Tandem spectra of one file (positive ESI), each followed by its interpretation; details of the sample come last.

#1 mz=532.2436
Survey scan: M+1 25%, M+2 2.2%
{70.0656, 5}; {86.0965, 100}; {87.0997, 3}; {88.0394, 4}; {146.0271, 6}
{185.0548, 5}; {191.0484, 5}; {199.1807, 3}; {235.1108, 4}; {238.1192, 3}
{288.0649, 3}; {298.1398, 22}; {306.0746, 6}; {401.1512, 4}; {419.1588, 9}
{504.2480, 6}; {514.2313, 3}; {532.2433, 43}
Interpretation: Low-mass fragments fit 86.0965 C5H12N+, 70.0656 C4H8N+. Often a marker: 86.0965 (leucine or isoleucine immonium); isomers are possible. Formula: undetermined. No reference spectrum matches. tR 423 s. Energy setting: 30.

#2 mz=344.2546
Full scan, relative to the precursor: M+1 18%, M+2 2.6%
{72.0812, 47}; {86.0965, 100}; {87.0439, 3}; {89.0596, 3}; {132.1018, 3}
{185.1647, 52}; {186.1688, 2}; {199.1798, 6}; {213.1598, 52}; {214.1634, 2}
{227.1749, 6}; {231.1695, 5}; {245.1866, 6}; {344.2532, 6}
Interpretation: Main product ions: 245.1866 C12H25N2O3+, 227.1749 C12H23N2O2+, 213.1598 C11H21N2O2+, 185.1647 C10H21N2O+, 86.0965 C5H12N+, 72.0812 C4H10N+. [M+H]+ of C17H33N3O4; a weak lead is Val-Leu-Ile, CCC(C)C(NC(=O)C(CC(C)C)NC(=O)C(N)C(C)C)C(=O)O or something close to it. Likely class: Polypeptides. Confidence 0.52. tR 423 s. Energy setting: 30.
Chance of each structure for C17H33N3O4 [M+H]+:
  Val-Ile-Ile, CCC(C)C(NC(=O)C(NC(=O)C(N)C(C)C)C(C)CC)C(=O)O, p=0.06
  Val-Ile-Leu, CCC(C)C(NC(=O)C(N)C(C)C)C(=O)NC(CC(C)C)C(=O)O, p=0.04
  Val-Leu-Ile, CCC(C)C(NC(=O)C(CC(C)C)NC(=O)C(N)C(C)C)C(=O)O, p=0.03
  something else, p=0.87

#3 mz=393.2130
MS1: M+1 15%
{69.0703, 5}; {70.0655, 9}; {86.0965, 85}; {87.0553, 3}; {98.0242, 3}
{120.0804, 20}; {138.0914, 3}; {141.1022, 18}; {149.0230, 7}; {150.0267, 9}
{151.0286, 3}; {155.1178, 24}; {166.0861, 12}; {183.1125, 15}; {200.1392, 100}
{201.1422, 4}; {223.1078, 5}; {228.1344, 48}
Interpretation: [M+H]+ of C19H28N4O5; a weak lead is Asn-Leu-Phe, CC(C)CC(NC(=O)C(N)CC(N)=O)C(=O)NC(Cc1ccccc1)C(=O)O or something close to it. Likely class: Polypeptides. Confidence 0.53. tR 426 s. Energy setting: 30.
Chance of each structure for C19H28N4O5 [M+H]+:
  Asn-Ile-Phe, CCC(C)C(NC(=O)C(N)CC(N)=O)C(=O)NC(Cc1ccccc1)C(=O)O, p=0.06
  Asn-Leu-Phe, CC(C)CC(NC(=O)C(N)CC(N)=O)C(=O)NC(Cc1ccccc1)C(=O)O, p=0.05
  something else, p=0.89

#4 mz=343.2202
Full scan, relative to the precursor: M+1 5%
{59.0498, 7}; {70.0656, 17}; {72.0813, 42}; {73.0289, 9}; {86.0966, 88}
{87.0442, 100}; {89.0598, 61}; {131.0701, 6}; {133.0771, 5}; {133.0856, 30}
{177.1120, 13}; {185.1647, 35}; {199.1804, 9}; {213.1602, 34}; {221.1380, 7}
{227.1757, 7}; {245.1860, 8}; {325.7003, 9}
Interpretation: Low-mass fragments fit 131.0701 C6H11O3+, 89.0598 C4H9O2+, 87.0442 C4H7O2+, 86.0966 C5H12N+, 73.0289 C3H5O2+, 72.0813 C4H10N+, 70.0656 C4H8N+, 59.0498 C3H7O+. Often a marker: 89.0598 (polyethylene glycol unit), 86.0966 (leucine or isoleucine immonium), 70.0656 (proline immonium); isomers are possible. Formula: undetermined. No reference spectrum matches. tR 428 s. Energy setting: 30.

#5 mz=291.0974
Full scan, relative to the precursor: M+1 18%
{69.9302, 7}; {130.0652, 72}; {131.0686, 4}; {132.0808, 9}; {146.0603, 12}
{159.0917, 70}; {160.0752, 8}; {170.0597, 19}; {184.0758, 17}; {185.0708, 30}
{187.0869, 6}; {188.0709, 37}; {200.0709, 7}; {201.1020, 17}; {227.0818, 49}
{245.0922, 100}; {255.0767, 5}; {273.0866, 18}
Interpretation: Precursor loses H2O to 273.0866, CH2O2 to 245.0922, CH2O2 + H2O to 227.0818. Main product ions: 245.0922 C13H13N2O3+, 227.0818 C13H11N2O2+, 188.0709 C11H10NO2+, 185.0708 C11H9N2O+, 159.0917 C10H11N2+, 130.0652 C9H8N+. [M+H]+ of C14H14N2O5; best candidate, uncertain: Malonyltryptophan, O=C(O)CC(=O)NC(Cc1c[nH]c2ccccc12)C(=O)O. Confidence 0.68. tR 429 s. Energy setting: 30.
Chance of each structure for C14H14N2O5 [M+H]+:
  Malonyltryptophan, O=C(O)CC(=O)NC(Cc1c[nH]c2ccccc12)C(=O)O, p=0.68
  something else, p=0.32

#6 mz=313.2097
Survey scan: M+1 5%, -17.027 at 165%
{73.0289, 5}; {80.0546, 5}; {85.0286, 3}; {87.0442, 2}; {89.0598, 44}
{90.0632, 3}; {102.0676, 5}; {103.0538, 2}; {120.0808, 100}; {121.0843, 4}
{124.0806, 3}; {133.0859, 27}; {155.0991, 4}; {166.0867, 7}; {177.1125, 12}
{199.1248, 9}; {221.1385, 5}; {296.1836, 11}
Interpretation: Precursor loses NH3 to 296.1836. Low-mass fragments fit 89.0598 C4H9O2+. Often a marker: 89.0598 (polyethylene glycol unit); isomers are possible. Formula candidates: C14H30N2NaO4+, score 0.33. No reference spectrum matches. tR 430 s. Energy setting: 30.

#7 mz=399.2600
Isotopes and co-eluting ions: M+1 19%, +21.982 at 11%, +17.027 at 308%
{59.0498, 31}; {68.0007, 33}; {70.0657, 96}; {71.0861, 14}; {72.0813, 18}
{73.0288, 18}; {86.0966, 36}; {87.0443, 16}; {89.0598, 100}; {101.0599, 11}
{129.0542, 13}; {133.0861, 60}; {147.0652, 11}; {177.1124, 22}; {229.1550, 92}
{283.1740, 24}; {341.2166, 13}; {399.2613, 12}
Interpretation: Fragment formulas: 229.1550 C11H21N2O3+, 86.0966 C5H12N+, 73.0288 C3H5O2+, 72.0813 C4H10N+, 70.0657 C4H8N+, 59.0498 C3H7O+. Tentative composition C19H35N4O5+. Confidence 0.66. tR 430 s. Energy setting: 30.
Chance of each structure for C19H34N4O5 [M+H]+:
  CCC(C)C(NC(=O)C1CCCN1C(=O)C(NC(=O)C(C)N)C(C)C)C(=O)O, p=0.21
  something else, p=0.79

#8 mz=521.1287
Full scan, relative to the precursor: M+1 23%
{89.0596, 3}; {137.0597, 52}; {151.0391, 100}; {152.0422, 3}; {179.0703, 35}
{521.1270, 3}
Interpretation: Fragment formulas: 179.0703 C10H11O3+, 151.0391 C8H7O3+, 137.0597 C8H9O2+. Tentative composition C24H25O13+. Confidence 0.60. tR 433 s. Energy setting: 30.

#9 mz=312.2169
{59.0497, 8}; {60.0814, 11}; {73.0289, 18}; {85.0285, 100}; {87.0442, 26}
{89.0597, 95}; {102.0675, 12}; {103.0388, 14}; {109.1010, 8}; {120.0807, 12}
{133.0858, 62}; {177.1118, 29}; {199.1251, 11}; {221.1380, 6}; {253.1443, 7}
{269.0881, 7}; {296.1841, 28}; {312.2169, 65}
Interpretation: Ion formula C17H30NO4+; adduct and structure open. Confidence 1.00. The spectrum may be mixed. tR 435 s. Energy setting: 30.

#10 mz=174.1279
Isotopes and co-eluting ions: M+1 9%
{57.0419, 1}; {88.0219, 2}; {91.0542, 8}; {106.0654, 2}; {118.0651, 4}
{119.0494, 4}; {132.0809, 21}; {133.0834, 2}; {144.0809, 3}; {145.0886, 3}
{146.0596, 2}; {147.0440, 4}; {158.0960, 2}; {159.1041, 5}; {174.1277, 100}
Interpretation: Precursor loses C3H6 to 132.0809, C4H8 to 118.0651. Peaks explained: 132.0809 C9H10N+, 118.0651 C8H8N+, 91.0542 C7H7+. [M+H]+ of C12H15N; best candidate, uncertain: 2,2,4-Trimethyl-1,2-dihydroquinoline, CC1=CC(C)(C)Nc2ccccc21. Confidence 0.55. tR 436 s. Energy setting: 30.
Chance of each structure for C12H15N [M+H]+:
  2,2,4-Trimethyl-1,2-dihydroquinoline, CC1=CC(C)(C)Nc2ccccc21, p=0.55
  something else, p=0.45

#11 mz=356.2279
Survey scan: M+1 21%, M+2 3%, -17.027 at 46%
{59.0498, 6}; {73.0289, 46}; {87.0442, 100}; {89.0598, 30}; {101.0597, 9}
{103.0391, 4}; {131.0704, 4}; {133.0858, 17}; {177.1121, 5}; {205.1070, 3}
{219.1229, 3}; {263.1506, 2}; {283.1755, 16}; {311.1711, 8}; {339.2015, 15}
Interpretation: Precursor loses NH3 to 339.2015. C15H34NO8+; most likely C15H30O8 as [M+NH4]+. No structure assigned. A better scan would help confirm this. Confidence 0.90. tR 439 s. Energy setting: 30.

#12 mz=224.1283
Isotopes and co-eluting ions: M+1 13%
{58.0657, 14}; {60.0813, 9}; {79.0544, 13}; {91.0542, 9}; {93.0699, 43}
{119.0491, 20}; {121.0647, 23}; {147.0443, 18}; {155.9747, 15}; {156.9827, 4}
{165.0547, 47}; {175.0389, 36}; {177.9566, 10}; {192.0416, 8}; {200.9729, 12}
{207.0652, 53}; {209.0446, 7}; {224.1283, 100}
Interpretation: Precursor loses C3H9N to 165.0547. Fragments: 165.0547 C9H9O3+, 121.0647 C8H9O+, 119.0491 C8H7O+, 93.0699 C7H9+. Tentative composition C12H18NO3+. Confidence 0.55. tR 441 s. Energy setting: 30.

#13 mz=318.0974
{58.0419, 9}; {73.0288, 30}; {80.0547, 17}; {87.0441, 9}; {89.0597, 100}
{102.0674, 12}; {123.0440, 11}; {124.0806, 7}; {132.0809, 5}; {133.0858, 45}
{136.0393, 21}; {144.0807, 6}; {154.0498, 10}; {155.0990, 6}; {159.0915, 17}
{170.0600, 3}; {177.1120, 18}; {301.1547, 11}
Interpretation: Main product ions: 136.0393 C7H6NO2+, 89.0597 C4H9O2+, 73.0288 C3H5O2+. Tentative composition C16H16NO6+. Confidence 0.83. The spectrum may be mixed. tR 442 s. Energy setting: 30.

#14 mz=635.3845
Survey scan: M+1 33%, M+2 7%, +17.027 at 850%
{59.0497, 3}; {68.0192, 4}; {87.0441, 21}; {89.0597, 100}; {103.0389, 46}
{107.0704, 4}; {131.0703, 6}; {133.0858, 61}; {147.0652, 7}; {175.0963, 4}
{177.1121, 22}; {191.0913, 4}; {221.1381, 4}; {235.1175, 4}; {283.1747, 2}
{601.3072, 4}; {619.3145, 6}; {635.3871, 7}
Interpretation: Assigned ions: 177.1121 C8H17O4+, 103.0389 C4H7O3+, 89.0597 C4H9O2+. [M+H]+ of C28H58O15, probably HO-PEG14-OH, OCCOCCOCCOCCOCCOCCOCCOCCOCCOCCOCCOCCOCCOCCO. Likely class: Organooxygen compounds. Confidence 0.80. tR 442 s. Energy setting: 30.
Chance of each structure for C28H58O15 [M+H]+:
  HO-PEG14-OH, OCCOCCOCCOCCOCCOCCOCCOCCOCCOCCOCCOCCOCCOCCO, p=0.80
  something else, p=0.20

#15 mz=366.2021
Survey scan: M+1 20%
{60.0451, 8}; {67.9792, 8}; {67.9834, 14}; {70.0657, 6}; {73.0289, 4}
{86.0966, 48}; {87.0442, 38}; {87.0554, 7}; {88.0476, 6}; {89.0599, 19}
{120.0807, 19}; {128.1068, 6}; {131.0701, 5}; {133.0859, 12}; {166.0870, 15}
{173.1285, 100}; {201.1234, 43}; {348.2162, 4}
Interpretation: Peaks explained: 201.1234 C9H17N2O3+, 173.1285 C8H17N2O2+, 86.0966 C5H12N+. [M+H]+ of C18H27N3O5; a weak lead is Ser-Leu-Phe, CC(C)CC(NC(=O)C(N)CO)C(=O)NC(Cc1ccccc1)C(=O)O or something close to it. Likely class: Polypeptides. Confidence 0.52. tR 444 s. Energy setting: 30.
Chance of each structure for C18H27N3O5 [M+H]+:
  Ser-Leu-Phe, CC(C)CC(NC(=O)C(N)CO)C(=O)NC(Cc1ccccc1)C(=O)O, p=0.26
  Ser-Ile-Phe, CCC(C)C(NC(=O)C(N)CO)C(=O)NC(Cc1ccccc1)C(=O)O, p=0.07
  something else, p=0.67

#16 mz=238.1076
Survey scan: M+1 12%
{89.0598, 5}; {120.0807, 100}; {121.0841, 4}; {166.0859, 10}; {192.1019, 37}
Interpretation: Precursor loses CH2O2 to 192.1019. Main product ions: 192.1019 C11H14NO2+, 166.0859 C9H12NO2+, 120.0807 C8H10N+, 89.0598 C4H9O2+. [M+H]+ of C12H15NO4; best candidate, uncertain: N-lactoyl-phenylalanine, CC(O)C(=O)NC(Cc1ccccc1)C(=O)O. Confidence 0.59. tR 445 s. Energy setting: 30.
Chance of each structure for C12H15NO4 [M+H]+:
  N-lactoyl-phenylalanine, CC(O)C(=O)NC(Cc1ccccc1)C(=O)O, p=0.59
  3-hydroxypropionyl phenylalanine, O=C(CCO)NC(Cc1ccccc1)C(=O)O, p=0.07
  something else, p=0.34

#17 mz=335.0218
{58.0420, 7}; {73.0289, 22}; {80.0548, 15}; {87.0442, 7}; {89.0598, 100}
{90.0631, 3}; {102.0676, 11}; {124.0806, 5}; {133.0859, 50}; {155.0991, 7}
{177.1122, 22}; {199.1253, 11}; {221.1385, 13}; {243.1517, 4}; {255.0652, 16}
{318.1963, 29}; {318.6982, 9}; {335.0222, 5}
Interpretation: Low-mass fragments fit 89.0598 C4H9O2+, 87.0442 C4H7O2+, 73.0289 C3H5O2+. Often a marker: 89.0598 (polyethylene glycol unit); isomers are possible. Formula: undetermined. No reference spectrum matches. The spectrum may be mixed. tR 445 s. Energy setting: 30.

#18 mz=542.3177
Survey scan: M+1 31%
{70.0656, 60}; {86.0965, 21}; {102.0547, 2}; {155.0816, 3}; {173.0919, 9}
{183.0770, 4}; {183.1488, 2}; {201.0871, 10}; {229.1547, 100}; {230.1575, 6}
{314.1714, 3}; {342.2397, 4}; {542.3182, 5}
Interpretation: Assigned ions: 229.1547 C11H21N2O3+, 86.0965 C5H12N+, 70.0656 C4H8N+. C25H44N5O8+; most likely C25H43N5O8 as [M+H]+. No structure assigned. Confidence 0.82. tR 448 s. Energy setting: 30.

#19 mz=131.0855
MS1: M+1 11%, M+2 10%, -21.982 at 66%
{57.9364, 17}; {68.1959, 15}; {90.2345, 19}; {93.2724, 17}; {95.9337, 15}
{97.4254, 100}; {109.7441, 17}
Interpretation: Tentative composition C10H11+. Possibly formed in the source. Some main peaks are unassigned, so the spectrum may be mixed. tR 449 s. Energy setting: 30.

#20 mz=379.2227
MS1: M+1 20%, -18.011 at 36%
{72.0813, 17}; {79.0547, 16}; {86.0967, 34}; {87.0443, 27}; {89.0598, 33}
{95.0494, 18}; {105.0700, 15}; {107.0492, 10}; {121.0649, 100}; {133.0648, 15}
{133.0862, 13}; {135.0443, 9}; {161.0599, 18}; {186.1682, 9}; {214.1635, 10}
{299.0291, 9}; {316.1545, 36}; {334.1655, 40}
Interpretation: Precursor loses C2H7N to 334.1655. Formula candidates: C20H31N2O5+, score 0.76. If right, neutral C20H30N2O5, [M+H]+. Assuming C20H31N2O5+: peaks explained: 334.1655 C18H24NO5+, 316.1545 C18H22NO4+, 121.0649 C8H9O+. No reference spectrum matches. tR 450 s. Energy setting: 30.

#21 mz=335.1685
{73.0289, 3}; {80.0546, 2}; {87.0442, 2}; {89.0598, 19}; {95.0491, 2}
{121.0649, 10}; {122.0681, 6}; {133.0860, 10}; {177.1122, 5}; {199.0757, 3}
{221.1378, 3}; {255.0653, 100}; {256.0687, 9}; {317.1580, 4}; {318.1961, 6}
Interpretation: Low-mass fragments fit 121.0649 C8H9O+, 89.0598 C4H9O2+. Often a marker: 89.0598 (polyethylene glycol unit); isomers are possible. Formula: undetermined. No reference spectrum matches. The spectrum may be mixed. tR 450 s. Energy setting: 30.

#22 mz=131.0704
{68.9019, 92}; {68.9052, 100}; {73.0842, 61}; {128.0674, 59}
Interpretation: C6H11O3+; most likely C6H10O3 as [M+H]+. No structure assigned. Some main peaks are unassigned, so the spectrum may be mixed. The spectrum may be mixed. tR 453 s. Energy setting: 30.

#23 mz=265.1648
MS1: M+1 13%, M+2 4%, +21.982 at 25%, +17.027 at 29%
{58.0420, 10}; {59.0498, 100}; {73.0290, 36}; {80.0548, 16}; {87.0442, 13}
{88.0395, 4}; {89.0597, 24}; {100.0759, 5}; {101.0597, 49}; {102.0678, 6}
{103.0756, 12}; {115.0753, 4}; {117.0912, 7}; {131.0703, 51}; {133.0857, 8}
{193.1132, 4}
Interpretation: [M+H]+ of C12H24O6; best candidate, uncertain: 18-Crown-6, C1COCCOCCOCCOCCOCCO1. Likely class: Organooxygen compounds. Confidence 0.61. tR 453 s. Energy setting: 30.
Chance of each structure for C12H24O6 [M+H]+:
  18-Crown-6, C1COCCOCCOCCOCCOCCO1, p=0.61
  1,3,6,9,12,15-hexaoxacyclooctadecane, C1COCCOCCOCCOCCOCOC1, p=0.12
  something else, p=0.27

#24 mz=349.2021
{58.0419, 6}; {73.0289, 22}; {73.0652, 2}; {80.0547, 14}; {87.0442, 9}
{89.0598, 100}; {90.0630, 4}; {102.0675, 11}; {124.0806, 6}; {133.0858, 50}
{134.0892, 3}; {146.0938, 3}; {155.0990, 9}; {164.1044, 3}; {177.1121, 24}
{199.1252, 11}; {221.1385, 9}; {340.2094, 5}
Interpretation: Fragment formulas: 87.0442 C4H7O2+, 73.0289 C3H5O2+. Tentative composition C20H29O5+. Confidence 0.75. The spectrum may be mixed. tR 457 s. Energy setting: 30.

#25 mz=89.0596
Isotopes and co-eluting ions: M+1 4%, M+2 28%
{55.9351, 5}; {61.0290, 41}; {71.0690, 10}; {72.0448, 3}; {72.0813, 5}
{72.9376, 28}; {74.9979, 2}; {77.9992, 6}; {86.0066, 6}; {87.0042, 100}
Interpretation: Precursor loses C2H4 to 61.0290. Ion formula C4H9O2+; adduct and structure open. Possibly formed in the source. Some main peaks are unassigned, so the spectrum may be mixed. tR 457 s. Energy setting: 30.

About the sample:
MS platform: Thermo Scientific Q Exactive Plus
